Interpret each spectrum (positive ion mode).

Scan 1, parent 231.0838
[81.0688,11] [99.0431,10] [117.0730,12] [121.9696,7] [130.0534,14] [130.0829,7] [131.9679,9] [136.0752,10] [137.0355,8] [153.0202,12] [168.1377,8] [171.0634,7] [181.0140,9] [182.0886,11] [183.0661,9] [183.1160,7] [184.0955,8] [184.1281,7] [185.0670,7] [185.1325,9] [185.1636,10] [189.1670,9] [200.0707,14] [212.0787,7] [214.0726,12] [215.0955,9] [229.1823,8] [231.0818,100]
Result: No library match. No confident formula. Fragments with one fitting formula: 136.0752 C8H10NO+. Possible markers: 136.0752 (tyrosine immonium). Observed at 54 s.

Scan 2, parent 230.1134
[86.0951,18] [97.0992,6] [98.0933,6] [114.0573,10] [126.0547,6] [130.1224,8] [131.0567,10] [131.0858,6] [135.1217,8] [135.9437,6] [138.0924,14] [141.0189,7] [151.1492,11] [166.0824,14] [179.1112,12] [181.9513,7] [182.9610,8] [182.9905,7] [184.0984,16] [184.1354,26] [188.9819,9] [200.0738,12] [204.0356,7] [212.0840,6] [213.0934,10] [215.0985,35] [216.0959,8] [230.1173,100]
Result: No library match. No confident formula. Fragments with one fitting formula: 130.1224 C7H16NO+, 126.0547 C6H8NO2+. Observed at 64 s.

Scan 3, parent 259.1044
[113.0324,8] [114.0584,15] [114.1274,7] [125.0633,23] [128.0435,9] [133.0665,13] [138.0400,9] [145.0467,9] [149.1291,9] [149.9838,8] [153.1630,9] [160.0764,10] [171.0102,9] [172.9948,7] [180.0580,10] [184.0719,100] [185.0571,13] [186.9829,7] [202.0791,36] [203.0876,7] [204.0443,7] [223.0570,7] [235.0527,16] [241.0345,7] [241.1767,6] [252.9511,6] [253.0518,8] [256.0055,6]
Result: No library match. No confident formula. Losses from the precursor: C2H5NO2 to 184.0719. Observed at 125 s.

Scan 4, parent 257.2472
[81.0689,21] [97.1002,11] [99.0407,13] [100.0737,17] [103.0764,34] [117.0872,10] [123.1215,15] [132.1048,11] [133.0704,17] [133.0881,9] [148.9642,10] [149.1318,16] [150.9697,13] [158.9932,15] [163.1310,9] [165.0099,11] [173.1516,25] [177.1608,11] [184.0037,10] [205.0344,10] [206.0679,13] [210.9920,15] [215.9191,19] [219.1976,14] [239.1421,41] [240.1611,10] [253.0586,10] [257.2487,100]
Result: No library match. No confident formula. Fragments with one fitting formula: 97.1002 C7H13+. Observed at 67 s.

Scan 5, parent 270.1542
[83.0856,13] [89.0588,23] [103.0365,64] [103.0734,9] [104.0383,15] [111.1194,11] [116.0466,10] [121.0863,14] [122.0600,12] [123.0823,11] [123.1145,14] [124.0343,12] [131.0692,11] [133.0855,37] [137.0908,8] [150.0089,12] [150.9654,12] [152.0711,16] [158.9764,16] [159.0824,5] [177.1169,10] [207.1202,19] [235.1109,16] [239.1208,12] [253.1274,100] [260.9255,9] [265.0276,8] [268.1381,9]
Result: Best ion formula, uncertain: C10H24NO7+. Observed at 99 s.

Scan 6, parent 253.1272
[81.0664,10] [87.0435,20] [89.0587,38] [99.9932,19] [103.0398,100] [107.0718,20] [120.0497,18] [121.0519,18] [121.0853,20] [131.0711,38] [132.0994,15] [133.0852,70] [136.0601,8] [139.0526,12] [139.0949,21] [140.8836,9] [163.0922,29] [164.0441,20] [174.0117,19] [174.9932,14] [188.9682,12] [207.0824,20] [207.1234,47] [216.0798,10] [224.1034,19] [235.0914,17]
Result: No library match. No confident formula. Losses from the precursor: C5H8O4 to 121.0853. Fragments with one fitting formula: 164.0441 C7H6N3O2+, 133.0852 C6H13O3+, 121.0853 C5H13O3+, 89.0587 C4H9O2+, 87.0435 C4H7O2+. Possible markers: 133.0852 (polyethylene glycol unit), 89.0587 (polyethylene glycol unit). Observed at 98 s.

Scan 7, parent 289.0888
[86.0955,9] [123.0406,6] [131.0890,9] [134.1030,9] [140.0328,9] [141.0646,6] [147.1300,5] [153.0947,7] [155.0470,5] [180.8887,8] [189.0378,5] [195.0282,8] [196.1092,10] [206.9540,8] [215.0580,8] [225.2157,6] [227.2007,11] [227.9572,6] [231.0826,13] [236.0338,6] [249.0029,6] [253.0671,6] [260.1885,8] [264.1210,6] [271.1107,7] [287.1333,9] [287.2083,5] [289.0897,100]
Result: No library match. No confident formula. Losses from the precursor: 2 H2O to 253.0671. Fragments with one fitting formula: 141.0646 C6H9N2O2+, 86.0955 C5H12N+. Possible markers: 86.0955 (leucine or isoleucine immonium). Observed at 97 s.

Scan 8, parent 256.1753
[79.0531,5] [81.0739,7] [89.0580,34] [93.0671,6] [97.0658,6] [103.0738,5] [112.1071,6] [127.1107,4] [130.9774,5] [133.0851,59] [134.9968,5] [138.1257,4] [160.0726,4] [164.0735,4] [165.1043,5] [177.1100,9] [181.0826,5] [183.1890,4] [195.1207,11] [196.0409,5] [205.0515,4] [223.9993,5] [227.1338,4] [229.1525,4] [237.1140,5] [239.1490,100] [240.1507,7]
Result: Composition C10H26NO6+; not identified further. This scan alone may not settle the call. Observed at 93 s.

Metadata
Source: Homo sapiens
Acquired on: maXis
Study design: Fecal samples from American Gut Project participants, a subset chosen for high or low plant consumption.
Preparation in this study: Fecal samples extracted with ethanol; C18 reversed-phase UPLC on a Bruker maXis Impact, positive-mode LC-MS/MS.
Material: feces
Extract: ethanol
Method: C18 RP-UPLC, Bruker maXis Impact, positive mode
Study: AGP high/low plant consumption subset
Tags: fecal, human
Accession: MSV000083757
